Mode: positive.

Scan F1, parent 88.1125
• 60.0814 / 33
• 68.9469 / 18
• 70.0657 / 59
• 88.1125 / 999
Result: Neutral losses: C2H4 to 60.0814. C5H14N+; most likely C5H13N as [M+H]+. No structure assigned. tR 67 s. Energy setting: 57.

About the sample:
Mass spectrometer: Thermo Q Exactive HF hybrid Orbitrap
Treatment: Moxonidinehydrochloride
Medium: Brain Heart Infusion
Run type: medium control
Dose: 20 µM
Material: bacterial growth medium
Run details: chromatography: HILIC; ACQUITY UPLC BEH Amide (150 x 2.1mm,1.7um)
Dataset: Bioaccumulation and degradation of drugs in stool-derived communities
